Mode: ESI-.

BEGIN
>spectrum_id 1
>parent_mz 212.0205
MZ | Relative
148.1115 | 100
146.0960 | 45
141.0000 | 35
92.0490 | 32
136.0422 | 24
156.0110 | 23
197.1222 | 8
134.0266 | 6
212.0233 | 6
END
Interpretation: No confident formula. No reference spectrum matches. Retention 3.8 min. Energy setting: 30.

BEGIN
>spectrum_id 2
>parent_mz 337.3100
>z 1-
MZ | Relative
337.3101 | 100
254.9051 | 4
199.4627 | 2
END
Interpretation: Tentative composition C22H41O2-. A better scan would help confirm this. Retention 3.9 min. Energy setting: 30.

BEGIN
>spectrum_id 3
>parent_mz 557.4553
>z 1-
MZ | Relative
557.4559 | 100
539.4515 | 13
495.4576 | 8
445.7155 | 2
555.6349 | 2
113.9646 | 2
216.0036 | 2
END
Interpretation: Tentative composition C36H61O4-. Retention 3.9 min. Energy setting: 30.

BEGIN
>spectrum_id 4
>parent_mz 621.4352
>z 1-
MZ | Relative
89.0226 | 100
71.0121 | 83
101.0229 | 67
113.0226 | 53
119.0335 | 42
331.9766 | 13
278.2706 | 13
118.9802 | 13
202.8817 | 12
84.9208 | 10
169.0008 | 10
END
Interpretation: Tentative composition C36H61O8-. A better scan would help confirm this. Some main peaks are unassigned, so the spectrum may be mixed. Retention 3.9 min. Energy setting: 30.

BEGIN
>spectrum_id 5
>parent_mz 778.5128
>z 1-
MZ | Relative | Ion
778.5123 | 100 | C40H76NO11S- (precursor)
96.9585 | 16 | HO4S-
751.3601 | 1 | 
606.5577 | 1 | 
110.1363 | 1 | 
397.7060 | 1 | 
132.8238 | 1 | 
END
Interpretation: Likely the lipid SHexCer 34:1;O2 (C40H77NO11S, [M-H]-). Confidence 0.80. Retention 3.9 min. Energy setting: 30.

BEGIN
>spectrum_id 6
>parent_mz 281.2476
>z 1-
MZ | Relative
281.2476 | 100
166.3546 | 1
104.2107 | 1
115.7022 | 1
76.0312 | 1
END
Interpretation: The ion is C18H33O2-. A better scan would help confirm this. Retention 3.9 min. Energy setting: 30.

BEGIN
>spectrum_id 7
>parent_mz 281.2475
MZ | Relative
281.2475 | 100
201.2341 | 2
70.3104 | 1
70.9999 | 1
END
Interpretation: The ion is C18H33O2-. A better scan would help confirm this. Retention 3.9 min. Energy setting: 30.

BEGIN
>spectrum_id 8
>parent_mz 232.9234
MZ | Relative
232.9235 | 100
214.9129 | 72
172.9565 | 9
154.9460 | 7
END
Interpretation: Likely inorganic or metal-containing ion. Confidence 0.80. Retention 4.0 min. Energy setting: 30.

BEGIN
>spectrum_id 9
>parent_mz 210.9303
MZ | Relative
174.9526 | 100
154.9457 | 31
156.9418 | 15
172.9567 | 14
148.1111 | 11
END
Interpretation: Likely inorganic or metal-containing ion. Confidence 0.80. Retention 4.0 min. Energy setting: 30.

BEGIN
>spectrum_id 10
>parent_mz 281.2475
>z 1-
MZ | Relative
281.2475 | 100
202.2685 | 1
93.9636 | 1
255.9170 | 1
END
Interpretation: The ion is C18H33O2-. A better scan would help confirm this. Retention 4.0 min. Energy setting: 30.

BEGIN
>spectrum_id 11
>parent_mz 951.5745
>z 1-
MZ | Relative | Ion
915.5955 | 100 | C56H83O10- (HCl lost)
277.1784 | 47 | C17H25O3-
607.3969 | 32 | 
389.2313 | 31 | C23H33O5-
479.2672 | 8 | C31H40ClO2-
507.4499 | 7 | 
697.4250 | 7 | C41H61O9-
674.2713 | 6 | 
539.4739 | 6 | 
END
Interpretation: C56H84ClO10-; most likely C56H84O10 as [M+Cl]-. No structure assigned. Confidence 0.81. Retention 4.0 min. Energy setting: 30.
Possible structures for C56H84O10 [M+Cl]- (probability): CC(C)(C)c1cc(CCC(=O)OCC(CO)(COC(=O)CCc2cc(C(C)(C)C)c(O)c(C(C)(C)C)c2)COC(=O)CCc2cc(C(C)(C)C)c(O)c(C(C)(C)C)c2)cc(C(C)(C)C)c1O (0.50) | other (0.50)

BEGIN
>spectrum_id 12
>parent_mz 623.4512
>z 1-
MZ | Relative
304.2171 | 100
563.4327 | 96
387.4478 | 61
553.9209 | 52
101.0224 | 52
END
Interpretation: Tentative composition C36H63O8-. Retention 4.0 min. Energy setting: 30.

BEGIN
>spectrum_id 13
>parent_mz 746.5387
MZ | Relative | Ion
746.5342 | 100 | C44H76NO6S- (precursor)
255.2315 | 24 | C16H31O2-
279.2315 | 22 | C18H31O2-
280.2350 | 17 | 
256.2356 | 14 | 
464.2819 | 11 | C26H42NO4S-
82.9482 | 2 | 
152.9940 | 1 | 
201.2398 | 1 | 
82.9531 | 1 | 
317.1105 | 1 | 
98.1261 | 1 | 
END
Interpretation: [M-H]- of C44H77NO6S; probably CCCCCCCCC=CCCCCCCCC(=O)OC1CCC2(C)C(CCC3C2CCC2(C)C(C(C)CCC(=O)NCCS(=O)(=O)O)CCC32)C1 or a near isomer. Class: Steroids and steroid derivatives. Confidence 0.70. Retention 4.0 min. Energy setting: 30.
Possible structures for C44H77NO6S [M-H]- (probability): CCCCCCCCC=CCCCCCCCC(=O)OC1CCC2(C)C(CCC3C2CCC2(C)C(C(C)CCC(=O)NCCS(=O)(=O)O)CCC32)C1 (0.70) | other (0.30)

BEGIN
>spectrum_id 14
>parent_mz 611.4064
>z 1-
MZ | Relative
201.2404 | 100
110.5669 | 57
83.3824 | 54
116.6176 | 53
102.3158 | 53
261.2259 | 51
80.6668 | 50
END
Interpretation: Tentative composition C35H60ClO6-. This ion alone may not settle the call. Some main peaks are unassigned, so the spectrum may be mixed. Retention 4.0 min. Energy setting: 30.

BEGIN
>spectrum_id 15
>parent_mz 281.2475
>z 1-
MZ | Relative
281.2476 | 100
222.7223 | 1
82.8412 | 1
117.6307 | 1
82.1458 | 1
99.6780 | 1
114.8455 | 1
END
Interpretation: Tentative composition C18H33O2-. A better scan would help confirm this. Retention 4.0 min. Energy setting: 30.

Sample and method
Source: Homo sapiens
Mass spectrometer: Thermo Q Exactive Plus Orbitrap
This injection: time: time point 13; material: jejunum lumen supernatant; method: CSH, negative mode; factor: Time point 13
Project: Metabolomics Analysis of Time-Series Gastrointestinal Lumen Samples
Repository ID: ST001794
